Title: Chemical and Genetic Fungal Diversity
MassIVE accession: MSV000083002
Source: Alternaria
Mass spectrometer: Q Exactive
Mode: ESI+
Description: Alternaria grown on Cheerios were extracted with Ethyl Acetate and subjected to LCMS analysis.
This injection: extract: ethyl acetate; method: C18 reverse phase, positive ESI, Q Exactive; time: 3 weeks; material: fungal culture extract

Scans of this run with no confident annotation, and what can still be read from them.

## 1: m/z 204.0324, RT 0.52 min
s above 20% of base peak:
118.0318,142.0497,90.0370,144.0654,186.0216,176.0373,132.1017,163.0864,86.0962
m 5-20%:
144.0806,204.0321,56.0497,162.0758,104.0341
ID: C7H10NO4S+; most likely C7H9NO4S as [M+H]+. No structure assigned. Estimated probability 0.82.
Annotated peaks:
56.0497 C3H6N+ (loss of C4H4O4S)
90.0370 C3H8NS+ (loss of C4H2O4)
104.0341 C3H6NO3+ (loss of C4H4OS)
118.0318 C4H8NOS+ (loss of C3H2O3)
142.0497 C6H8NO3+ (loss of CH2OS)
144.0654 C6H10NO3+ (loss of COS)
176.0373 C6H10NO3S+ (loss of CO)
186.0216 C7H8NO3S+ (loss of H2O)
204.0321 precursor
Chance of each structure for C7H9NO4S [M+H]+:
O=C(O)CC(=O)NC1CCSC1=O (in silico): 0.20
other: 0.80

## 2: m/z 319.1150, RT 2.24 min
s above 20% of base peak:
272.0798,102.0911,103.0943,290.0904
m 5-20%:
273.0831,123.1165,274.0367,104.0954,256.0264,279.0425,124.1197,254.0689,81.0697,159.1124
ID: Fragments with one fitting formula: 159.1124 C7H15N2O2+, 123.1165 C9H15+, 102.0911 C5H12NO+, 81.0697 C6H9+.

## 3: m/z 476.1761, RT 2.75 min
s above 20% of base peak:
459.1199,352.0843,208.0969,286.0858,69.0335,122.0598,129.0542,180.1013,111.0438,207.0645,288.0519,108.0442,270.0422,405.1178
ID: The ion is C20H30NO12+. A better scan would help confirm this. Estimated probability 0.91.
Annotated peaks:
69.0335 C4H5O+
111.0438 C6H7O2+
129.0542 C6H9O3+
180.1013 C10H14NO2+
207.0645 C11H11O4+
208.0969 C11H14NO3+
405.1178 C20H21O9+ (loss of H9NO3)

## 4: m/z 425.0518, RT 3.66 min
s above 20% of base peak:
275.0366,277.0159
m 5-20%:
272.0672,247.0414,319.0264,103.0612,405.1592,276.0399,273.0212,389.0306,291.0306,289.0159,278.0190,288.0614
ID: Tentative formulas, best first: C17H14N4NaO6S+ (score 0.10, explains 92%).

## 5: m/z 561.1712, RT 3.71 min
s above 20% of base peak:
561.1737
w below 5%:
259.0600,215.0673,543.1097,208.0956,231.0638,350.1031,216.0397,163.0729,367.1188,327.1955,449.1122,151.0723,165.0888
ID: No confident match or formula.

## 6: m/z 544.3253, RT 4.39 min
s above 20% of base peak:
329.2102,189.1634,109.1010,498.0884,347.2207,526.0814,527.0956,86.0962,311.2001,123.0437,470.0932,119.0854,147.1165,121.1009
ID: Tentative formulas, best first: C31H46NO7+ (score 0.51, explains 79%). If C31H46NO7+: fragment formulas: 347.2207 C21H31O4+, 329.2102 C21H29O3+, 311.2001 C21H27O2+, 189.1634 C14H21+, 147.1165 C11H15+, 123.0437 C7H7O2+, 121.1009 C9H13+, 119.0854 C9H11+, 109.1010 C8H13+, 86.0962 C5H12N+.

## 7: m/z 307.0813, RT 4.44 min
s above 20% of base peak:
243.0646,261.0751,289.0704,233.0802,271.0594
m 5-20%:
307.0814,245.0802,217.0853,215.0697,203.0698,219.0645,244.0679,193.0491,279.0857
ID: C15H15O7+; most likely C15H14O7 as [M+H]+. No structure assigned. Estimated probability 0.87.
Annotated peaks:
193.0491 C10H9O4+ (loss of C5H6O3)
203.0698 C12H11O3+ (loss of C3H4O4)
215.0697 C13H11O3+ (loss of C2H4O4)
217.0853 C13H13O3+ (loss of C2H2O4)
219.0645 C12H11O4+ (loss of C3H4O3)
233.0802 C13H13O4+ (loss of C2H2O3)
243.0646 C14H11O4+ (loss of CH2O2 + H2O)
245.0802 C14H13O4+ (loss of CH2O3)
261.0751 C14H13O5+ (loss of CH2O2)
271.0594 C15H11O5+ (loss of 2 H2O)
279.0857 C14H15O6+ (loss of CO)
289.0704 C15H13O6+ (loss of H2O)
307.0814 precursor

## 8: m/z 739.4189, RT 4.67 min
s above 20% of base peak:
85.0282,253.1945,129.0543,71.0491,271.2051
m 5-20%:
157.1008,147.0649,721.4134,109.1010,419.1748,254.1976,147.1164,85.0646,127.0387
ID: Tentative formulas, best first: C34H63N2O15+ (score 0.15, explains 95%). Fragments with one fitting formula: 157.1008 C12H13+, 147.1164 C11H15+, 147.0649 C6H11O4+, 129.0543 C6H9O3+, 127.0387 C6H7O3+, 109.1010 C8H13+, 85.0646 C5H9O+, 85.0282 C4H5O2+, 71.0491 C4H7O+.
